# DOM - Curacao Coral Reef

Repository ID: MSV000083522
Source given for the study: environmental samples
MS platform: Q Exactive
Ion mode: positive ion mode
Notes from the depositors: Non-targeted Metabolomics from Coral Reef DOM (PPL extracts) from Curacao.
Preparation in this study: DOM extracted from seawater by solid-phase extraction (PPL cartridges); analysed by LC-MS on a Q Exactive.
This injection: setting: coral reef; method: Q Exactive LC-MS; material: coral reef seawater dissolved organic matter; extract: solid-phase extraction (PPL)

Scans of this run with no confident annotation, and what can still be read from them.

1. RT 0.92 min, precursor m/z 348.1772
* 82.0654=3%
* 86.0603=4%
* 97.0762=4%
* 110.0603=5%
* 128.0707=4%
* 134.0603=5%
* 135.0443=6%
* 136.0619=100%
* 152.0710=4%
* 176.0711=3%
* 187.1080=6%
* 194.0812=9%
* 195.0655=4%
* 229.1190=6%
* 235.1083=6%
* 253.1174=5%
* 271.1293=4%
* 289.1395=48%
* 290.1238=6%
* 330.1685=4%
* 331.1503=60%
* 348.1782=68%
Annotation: Tentative composition C14H26N3O7+. (p = 0.52).
Peak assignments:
  86.0603: C4H8NO+
  97.0762: C5H9N2+
  110.0603: C6H8NO+
  128.0707: C6H10NO2+
  134.0603: C8H8NO+
  135.0443: C8H7O2+
  152.0710: C8H10NO2+
  187.1080: C8H15N2O3+
  229.1190: C10H17N2O4+
  235.1083: C12H15N2O3+
  253.1174: C12H17N2O4+ (loss of C2H9NO3)
  271.1293: C12H19N2O5+ (loss of C2H7NO2)
  289.1395: C12H21N2O6+ (loss of C2H5NO)
  290.1238: C12H20NO7+ (loss of C2H6N2)
  331.1503: C14H23N2O7+ (loss of NH3)
  348.1782: C14H26N3O7+ (precursor)

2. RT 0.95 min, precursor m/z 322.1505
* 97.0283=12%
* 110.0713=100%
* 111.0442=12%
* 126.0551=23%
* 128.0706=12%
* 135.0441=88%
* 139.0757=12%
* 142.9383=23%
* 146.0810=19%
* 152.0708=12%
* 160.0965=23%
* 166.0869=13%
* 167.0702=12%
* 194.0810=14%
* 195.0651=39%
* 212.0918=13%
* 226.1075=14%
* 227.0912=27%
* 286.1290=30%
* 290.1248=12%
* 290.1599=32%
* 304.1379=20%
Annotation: Tentative composition C13H24NO8+. (p = 0.51).
Peak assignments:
  97.0283: C5H5O2+
  111.0442: C6H7O2+
  126.0551: C6H8NO2+
  128.0706: C6H10NO2+
  135.0441: C8H7O2+
  139.0757: C8H11O2+
  146.0810: C6H12NO3+
  152.0708: C8H10NO2+
  160.0965: C7H14NO3+
  166.0869: C9H12NO2+
  167.0702: C9H11O3+
  194.0810: C10H12NO3+
  195.0651: C10H11O4+
  212.0918: C10H14NO4+
  226.1075: C11H16NO4+ (loss of C2H8O4)
  227.0912: C11H15O5+ (loss of C2H9NO3)
  286.1290: C13H20NO6+ (loss of 2 H2O)

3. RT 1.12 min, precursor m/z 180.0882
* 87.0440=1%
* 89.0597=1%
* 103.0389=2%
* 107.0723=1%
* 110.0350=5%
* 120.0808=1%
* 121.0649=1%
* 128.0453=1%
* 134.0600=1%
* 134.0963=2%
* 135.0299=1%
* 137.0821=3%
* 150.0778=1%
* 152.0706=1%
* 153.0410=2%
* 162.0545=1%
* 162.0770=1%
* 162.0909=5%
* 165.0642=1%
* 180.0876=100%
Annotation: Ion C7H10N5O+, likely [M+H]+ of C7H9N5O; structure open.

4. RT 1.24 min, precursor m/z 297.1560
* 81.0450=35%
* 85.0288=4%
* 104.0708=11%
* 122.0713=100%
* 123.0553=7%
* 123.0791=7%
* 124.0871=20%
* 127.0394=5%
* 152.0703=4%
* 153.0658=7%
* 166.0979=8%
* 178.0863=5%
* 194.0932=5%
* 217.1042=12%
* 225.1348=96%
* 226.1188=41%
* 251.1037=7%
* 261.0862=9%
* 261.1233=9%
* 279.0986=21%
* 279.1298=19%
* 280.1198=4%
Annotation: Small ions: 166.0979 C8H12N3O+, 153.0658 C7H9N2O2+, 124.0871 C6H10N3+, 123.0553 C6H7N2O+, 122.0713 C6H8N3+, 104.0708 C4H10NO2+, 81.0450 C4H5N2+. Tentative formulas, best first: C13H21N4O4+ (71% of fragment height). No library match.

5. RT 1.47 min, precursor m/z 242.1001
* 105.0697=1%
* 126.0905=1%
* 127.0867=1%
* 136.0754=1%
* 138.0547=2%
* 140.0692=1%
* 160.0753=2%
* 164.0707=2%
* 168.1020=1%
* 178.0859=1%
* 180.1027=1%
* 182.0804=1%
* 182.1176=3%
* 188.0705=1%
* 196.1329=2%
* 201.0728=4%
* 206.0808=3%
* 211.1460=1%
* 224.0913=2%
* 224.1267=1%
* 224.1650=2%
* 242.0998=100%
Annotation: Tentative composition C9H17NNaO5+. This scan alone may not settle the call.

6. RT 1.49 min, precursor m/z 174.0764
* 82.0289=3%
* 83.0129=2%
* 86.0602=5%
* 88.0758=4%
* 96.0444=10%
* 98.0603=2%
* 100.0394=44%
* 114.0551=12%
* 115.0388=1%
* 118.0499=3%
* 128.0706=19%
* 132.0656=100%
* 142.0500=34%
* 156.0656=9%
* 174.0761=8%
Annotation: Ion C7H12NO4+, likely [M+H]+ of C7H11NO4; structure open. (p = 0.90).
Peak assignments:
  86.0602: C4H8NO+ (loss of C3H4O3)
  96.0444: C5H6NO+ (loss of C2H6O3)
  100.0394: C4H6NO2+ (loss of C3H6O2)
  114.0551: C5H8NO2+ (loss of C2H4O2)
  128.0706: C6H10NO2+ (loss of CH2O2)
  132.0656: C5H10NO3+ (loss of C2H2O)
  142.0500: C6H8NO3+ (loss of CH4O)
  156.0656: C7H10NO3+ (loss of H2O)
  174.0761: C7H12NO4+ (precursor)

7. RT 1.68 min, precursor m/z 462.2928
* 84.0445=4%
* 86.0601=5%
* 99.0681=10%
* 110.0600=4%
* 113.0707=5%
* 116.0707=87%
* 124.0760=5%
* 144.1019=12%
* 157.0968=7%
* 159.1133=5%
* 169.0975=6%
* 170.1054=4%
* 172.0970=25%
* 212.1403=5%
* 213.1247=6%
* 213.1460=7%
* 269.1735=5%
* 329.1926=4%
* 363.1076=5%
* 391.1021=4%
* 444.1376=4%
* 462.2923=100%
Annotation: Small ions: 172.0970 C8H14NO3+, 169.0975 C8H13N2O2+, 159.1133 C7H15N2O2+, 157.0968 C7H13N2O2+, 144.1019 C7H14NO2+, 124.0760 C7H10NO+, 116.0707 C5H10NO2+, 113.0707 C5H9N2O+, 86.0601 C4H8NO+. No confident formula. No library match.

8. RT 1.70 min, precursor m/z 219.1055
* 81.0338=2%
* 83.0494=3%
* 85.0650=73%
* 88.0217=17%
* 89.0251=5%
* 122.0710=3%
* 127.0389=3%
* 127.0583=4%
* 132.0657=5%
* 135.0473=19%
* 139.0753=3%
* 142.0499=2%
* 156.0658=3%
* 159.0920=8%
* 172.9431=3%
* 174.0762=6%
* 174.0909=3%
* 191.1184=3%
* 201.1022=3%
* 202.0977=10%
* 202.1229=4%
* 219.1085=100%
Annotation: Small ions: 85.0650 C5H9O+. Tentative formulas, best first: C10H19O3S+ (39% of fragment height). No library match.

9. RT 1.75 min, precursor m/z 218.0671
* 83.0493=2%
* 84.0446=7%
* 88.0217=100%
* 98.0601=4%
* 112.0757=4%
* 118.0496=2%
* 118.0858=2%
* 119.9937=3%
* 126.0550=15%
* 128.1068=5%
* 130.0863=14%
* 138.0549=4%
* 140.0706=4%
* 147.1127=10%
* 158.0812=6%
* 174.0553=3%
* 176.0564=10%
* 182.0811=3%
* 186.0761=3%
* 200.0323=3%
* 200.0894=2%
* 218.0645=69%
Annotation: Small ions: 158.0812 C7H12NO3+, 130.0863 C6H12NO2+, 126.0550 C6H8NO2+, 84.0446 C4H6NO+. Tentative formulas, best first: C9H16NOS2+ (51% of fragment height). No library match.

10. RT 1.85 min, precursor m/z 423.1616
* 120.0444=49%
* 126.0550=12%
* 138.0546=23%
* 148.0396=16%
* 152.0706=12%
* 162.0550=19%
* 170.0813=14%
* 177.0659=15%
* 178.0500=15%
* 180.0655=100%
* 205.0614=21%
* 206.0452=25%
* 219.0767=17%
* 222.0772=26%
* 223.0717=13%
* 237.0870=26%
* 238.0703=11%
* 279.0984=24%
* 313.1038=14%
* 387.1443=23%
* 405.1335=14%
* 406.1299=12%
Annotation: Tentative formulas, best first: C16H27N2O11+ (76% of fragment height). Top candidate: [M+H]+ of C16H26N2O11. Assuming C16H27N2O11+: fragments: 313.1038 C13H17N2O7+, 279.0984 C13H15N2O5+, 223.0717 C10H11N2O4+, 219.0767 C11H11N2O3+, 206.0452 C10H8NO4+, 205.0614 C10H9N2O3+, 180.0655 C9H10NO3+, 178.0500 C9H8NO3+, 177.0659 C9H9N2O2+, 170.0813 C8H12NO3+, 162.0550 C9H8NO2+, 152.0706 C8H10NO2+, 148.0396 C8H6NO2+, 138.0546 C7H8NO2+, 126.0550 C6H8NO2+, 120.0444 C7H6NO+. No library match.

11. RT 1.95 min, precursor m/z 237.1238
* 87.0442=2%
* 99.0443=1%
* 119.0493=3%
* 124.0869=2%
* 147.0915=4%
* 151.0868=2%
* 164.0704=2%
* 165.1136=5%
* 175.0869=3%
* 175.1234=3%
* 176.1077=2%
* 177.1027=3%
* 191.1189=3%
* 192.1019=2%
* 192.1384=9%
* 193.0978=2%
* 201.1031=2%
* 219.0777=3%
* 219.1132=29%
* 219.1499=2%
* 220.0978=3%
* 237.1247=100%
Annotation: Tentative composition C12H17N2O3+. (p = 0.88).
Peak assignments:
  87.0442: C4H7O2+
  99.0443: C5H7O2+
  119.0493: C8H7O+
  147.0915: C9H11N2+ (loss of C3H6O3)
  151.0868: C8H11N2O+ (loss of C4H6O2)
  164.0704: C9H10NO2+ (loss of C3H7NO)
  175.0869: C10H11N2O+ (loss of C2H6O2)
  175.1234: C11H15N2+ (loss of CH2O3)
  176.1077: C11H14NO+ (loss of CH3NO2)
  177.1027: C10H13N2O+ (loss of C2H4O2)
  191.1189: C11H15N2O+ (loss of CH2O2)
  192.1019: C11H14NO2+ (loss of CH3NO)
  193.0978: C10H13N2O2+ (loss of C2H4O)
  201.1031: C12H13N2O+ (loss of 2 H2O)
  219.1132: C12H15N2O2+ (loss of H2O)
  220.0978: C12H14NO3+ (loss of NH3)
  237.1247: C12H17N2O3+ (precursor)

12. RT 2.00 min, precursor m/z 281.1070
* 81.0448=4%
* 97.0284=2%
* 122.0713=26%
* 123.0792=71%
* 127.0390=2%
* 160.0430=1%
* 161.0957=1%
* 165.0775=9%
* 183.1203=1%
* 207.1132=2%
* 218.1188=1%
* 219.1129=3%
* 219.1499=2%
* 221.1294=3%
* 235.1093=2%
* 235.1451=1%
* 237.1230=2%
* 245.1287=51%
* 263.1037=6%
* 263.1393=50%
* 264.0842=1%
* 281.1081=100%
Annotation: Ion C12H17N4O2S+, likely [M+H]+ of C12H16N4O2S; structure open. (p = 0.71).
Peak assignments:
  81.0448: C4H5N2+
  122.0713: C6H8N3+
  123.0792: C6H9N3+•
  165.0775: C7H9N4O+
  219.1129: C12H15N2O2+ (loss of H2N2S)
  281.1081: C12H17N4O2S+ (precursor)
Ranked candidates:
  Cc1ncc(Cn2c(C)c(CCO)sc2=O)c(N)n1 as [M+H]+ 0.37
  Cc1ncc(C[n+]2csc(C(O)CO)c2C)c(N)n1 as [M]+ 0.09
  something else 0.54

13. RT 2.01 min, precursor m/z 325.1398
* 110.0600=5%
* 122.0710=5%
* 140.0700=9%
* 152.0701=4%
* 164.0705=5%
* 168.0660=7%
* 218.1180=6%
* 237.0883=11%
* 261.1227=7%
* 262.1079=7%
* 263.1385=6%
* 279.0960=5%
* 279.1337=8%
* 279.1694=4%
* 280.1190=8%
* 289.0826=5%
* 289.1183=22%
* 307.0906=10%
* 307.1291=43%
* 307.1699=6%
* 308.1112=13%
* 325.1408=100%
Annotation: Ion C15H21N2O6+, likely [M+H]+ of C15H20N2O6; structure open. (p = 0.85).
Peak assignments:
  110.0600: C6H8NO+
  140.0700: C7H10NO2+
  152.0701: C8H10NO2+
  164.0705: C9H10NO2+
  168.0660: C8H10NO3+
  218.1180: C13H16NO2+
  261.1227: C14H17N2O3+ (loss of CH2O2 + H2O)
  262.1079: C14H16NO4+ (loss of CH5NO2)
  263.1385: C14H19N2O3+ (loss of CH2O3)
  279.1337: C14H19N2O4+ (loss of CH2O2)
  280.1190: C14H18NO5+ (loss of CH3NO)
  289.1183: C15H17N2O4+ (loss of 2 H2O)
  307.1291: C15H19N2O5+ (loss of H2O)
  325.1408: C15H21N2O6+ (precursor)

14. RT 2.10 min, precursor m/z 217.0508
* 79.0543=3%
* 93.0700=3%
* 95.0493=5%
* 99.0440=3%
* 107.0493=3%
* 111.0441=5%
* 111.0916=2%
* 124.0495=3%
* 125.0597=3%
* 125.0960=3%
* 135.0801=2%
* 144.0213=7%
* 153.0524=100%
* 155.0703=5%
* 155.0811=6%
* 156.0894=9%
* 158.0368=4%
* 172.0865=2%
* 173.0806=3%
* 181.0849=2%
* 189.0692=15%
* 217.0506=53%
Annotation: Ion C7H14NaO4S+, likely [M+Na]+ of C7H14O4S; structure open. This ion alone may not settle the call. (p = 0.77).
Peak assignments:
  95.0493: C6H7O+
  111.0441: C6H7O2+
  153.0524: C6H10NaO3+ (loss of CH4OS)
  217.0506: C7H14NaO4S+ (precursor)

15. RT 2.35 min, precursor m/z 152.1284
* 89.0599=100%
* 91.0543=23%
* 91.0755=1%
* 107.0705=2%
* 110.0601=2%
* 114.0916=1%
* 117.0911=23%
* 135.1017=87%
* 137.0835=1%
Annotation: [M+NH4]+ of C6H14O3, probably 2-(2-Ethoxyethoxy)ethanol, CCOCCOCCO. Class: Organooxygen compounds. (p = 0.77).
Peak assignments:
  89.0599: C4H9O2+ (loss of C2H9NO)
  117.0911: C6H13O2+ (loss of H2O + NH3)
  135.1017: C6H15O3+ (loss of NH3)
Ranked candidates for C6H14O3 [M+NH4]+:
  2-(2-Ethoxyethoxy)ethanol, CCOCCOCCO 0.77
  something else 0.23
